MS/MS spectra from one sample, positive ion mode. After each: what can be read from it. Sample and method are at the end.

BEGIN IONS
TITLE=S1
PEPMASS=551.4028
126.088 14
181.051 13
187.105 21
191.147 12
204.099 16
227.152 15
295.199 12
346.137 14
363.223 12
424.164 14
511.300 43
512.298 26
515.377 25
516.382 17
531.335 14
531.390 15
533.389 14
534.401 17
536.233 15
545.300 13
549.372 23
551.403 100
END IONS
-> Ion formula probably C31H55N2O6+. This scan alone may not settle the call. Some main peaks are unassigned, so the spectrum may be mixed. RT = 5.7 min

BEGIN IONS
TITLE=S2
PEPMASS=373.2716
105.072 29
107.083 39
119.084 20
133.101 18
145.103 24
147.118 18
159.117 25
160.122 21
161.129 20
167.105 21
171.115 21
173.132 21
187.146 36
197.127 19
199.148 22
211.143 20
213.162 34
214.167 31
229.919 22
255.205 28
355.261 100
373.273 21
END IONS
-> The ion is C24H37O3+. Some main peaks are unassigned, so the spectrum may be mixed. RT = 5.6 min

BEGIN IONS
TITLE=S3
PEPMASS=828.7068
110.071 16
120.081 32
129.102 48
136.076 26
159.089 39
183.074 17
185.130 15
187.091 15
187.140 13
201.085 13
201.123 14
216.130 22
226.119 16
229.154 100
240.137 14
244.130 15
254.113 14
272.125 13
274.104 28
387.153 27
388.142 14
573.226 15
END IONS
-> Ion formula probably C52H94NO6+. Some main peaks are unassigned, so the spectrum may be mixed. RT = 5.5 min

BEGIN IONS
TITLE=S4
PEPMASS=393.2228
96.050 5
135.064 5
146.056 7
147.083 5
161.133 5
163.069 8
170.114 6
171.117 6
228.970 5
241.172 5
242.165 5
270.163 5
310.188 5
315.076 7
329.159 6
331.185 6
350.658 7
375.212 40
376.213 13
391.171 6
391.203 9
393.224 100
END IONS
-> Ion formula probably C20H34NaO6+. RT = 5.3 min

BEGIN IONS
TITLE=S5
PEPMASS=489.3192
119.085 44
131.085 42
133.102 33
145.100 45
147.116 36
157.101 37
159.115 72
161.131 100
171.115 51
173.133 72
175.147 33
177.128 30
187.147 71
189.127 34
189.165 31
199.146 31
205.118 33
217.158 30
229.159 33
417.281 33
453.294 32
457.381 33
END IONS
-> The ion is C29H45O6+. RT = 5.7 min.
Peak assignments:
229.159 = C16H21O+
217.158 = C15H21O+
199.146 = C15H19+
189.127 = C13H17O+
187.147 = C14H19+
177.128 = C12H17O+
175.147 = C13H19+
173.133 = C13H17+
171.115 = C13H15+
159.115 = C12H15+
157.101 = C12H13+
147.116 = C11H15+
145.100 = C11H13+
133.102 = C10H13+
131.085 = C10H11+
119.085 = C9H11+
Candidates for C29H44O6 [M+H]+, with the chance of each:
CC1(C)CCC2(C(=O)O)CCC3=C(CCC4C3(C)CCC3C4(C)CC(O)C(O)C3(C)C(=O)O)C2C1 (15%)
none of these (85%)

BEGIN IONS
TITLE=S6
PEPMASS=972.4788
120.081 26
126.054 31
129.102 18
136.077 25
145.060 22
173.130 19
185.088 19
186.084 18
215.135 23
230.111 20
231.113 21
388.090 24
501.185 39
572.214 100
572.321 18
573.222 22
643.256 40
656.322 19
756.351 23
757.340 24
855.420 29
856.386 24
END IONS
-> By mass alone: 145.060 C5H9N2O3+, 120.081 C8H10N+. Possible markers: 120.081 (phenylalanine immonium). RT = 5.4 min

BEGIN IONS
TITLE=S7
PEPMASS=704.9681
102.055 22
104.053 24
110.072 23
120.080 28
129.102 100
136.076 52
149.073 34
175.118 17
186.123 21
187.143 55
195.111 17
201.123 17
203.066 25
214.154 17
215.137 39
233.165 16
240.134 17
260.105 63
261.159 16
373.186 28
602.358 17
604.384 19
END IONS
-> By mass alone: 136.076 C8H10NO+, 120.080 C8H10N+, 102.055 C4H8NO2+. Possible markers: 136.076 (tyrosine immonium), 120.080 (phenylalanine immonium). RT = 5.4 min

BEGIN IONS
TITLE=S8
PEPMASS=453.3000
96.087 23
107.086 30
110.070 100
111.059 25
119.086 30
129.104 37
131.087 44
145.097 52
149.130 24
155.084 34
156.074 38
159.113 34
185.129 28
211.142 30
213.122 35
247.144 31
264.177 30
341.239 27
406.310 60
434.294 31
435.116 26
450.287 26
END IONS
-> By mass alone: 119.086 C9H11+, 110.070 C5H8N3+, 107.086 C8H11+. Possible markers: 110.070 (histidine immonium). RT = 5.7 min

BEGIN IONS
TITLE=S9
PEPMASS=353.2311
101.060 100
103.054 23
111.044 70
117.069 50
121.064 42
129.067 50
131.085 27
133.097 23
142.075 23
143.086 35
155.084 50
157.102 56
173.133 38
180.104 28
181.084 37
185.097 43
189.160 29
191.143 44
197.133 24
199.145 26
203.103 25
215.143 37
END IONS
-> The ion is C20H33O5+. RT = 5.3 min

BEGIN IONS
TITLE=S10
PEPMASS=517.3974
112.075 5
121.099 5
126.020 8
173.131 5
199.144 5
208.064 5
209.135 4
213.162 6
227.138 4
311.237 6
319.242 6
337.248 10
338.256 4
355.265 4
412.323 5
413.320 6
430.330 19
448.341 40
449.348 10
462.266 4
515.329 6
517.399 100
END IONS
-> Unknown. RT = 5.7 min

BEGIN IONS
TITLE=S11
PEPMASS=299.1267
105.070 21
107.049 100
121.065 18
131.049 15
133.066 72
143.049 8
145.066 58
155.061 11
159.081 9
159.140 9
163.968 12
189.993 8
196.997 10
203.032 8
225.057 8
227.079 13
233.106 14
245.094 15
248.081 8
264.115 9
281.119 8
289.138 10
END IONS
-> The ion is C18H19O4+. RT = 5.8 min

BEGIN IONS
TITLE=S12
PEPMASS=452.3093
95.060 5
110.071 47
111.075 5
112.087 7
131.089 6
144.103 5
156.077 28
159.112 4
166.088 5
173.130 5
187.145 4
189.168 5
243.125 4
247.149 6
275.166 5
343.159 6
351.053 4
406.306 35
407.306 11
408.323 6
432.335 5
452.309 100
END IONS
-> Ion formula probably C24H42N3O5+. RT = 5.6 min.
Peak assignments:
452.309 = C24H42N3O5+ (precursor)
408.323 = C23H42N3O3+ (CO2 lost)
406.306 = C23H40N3O3+ (CH2O2 lost)
247.149 = C19H19+
187.145 = C9H19N2O2+
159.112 = C7H15N2O2+
156.077 = C6H10N3O2+
112.087 = C5H10N3+
110.071 = C5H8N3+
95.060 = C5H7N2+

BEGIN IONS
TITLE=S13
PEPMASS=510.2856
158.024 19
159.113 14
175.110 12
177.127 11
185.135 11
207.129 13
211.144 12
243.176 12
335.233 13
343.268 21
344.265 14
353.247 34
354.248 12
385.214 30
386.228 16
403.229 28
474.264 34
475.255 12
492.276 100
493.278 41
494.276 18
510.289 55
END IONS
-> Precursor loses H2O to 492.276, 2 H2O to 474.264. RT = 5.6 min

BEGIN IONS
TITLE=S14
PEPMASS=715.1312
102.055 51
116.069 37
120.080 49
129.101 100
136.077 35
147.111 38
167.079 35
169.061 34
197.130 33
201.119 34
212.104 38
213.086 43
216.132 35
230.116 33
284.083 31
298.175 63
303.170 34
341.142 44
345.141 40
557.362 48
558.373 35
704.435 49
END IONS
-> By mass alone: 116.069 C5H10NO2+, 102.055 C4H8NO2+. RT = 5.7 min

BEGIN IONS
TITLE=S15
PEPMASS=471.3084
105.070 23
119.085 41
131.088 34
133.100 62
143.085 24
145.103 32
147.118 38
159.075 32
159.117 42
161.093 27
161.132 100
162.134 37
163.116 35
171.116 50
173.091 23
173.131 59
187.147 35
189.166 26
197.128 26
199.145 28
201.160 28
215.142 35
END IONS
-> Ion formula probably C29H43O5+. Some main peaks are unassigned, so the spectrum may be mixed. RT = 5.7 min

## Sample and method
Sample origin: Mus musculus
MS platform: maXis
Preparation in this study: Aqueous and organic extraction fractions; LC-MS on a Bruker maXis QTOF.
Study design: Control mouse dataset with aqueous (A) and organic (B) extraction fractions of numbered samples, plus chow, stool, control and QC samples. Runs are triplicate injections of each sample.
Extract: aqueous
Study: Mouse dataset
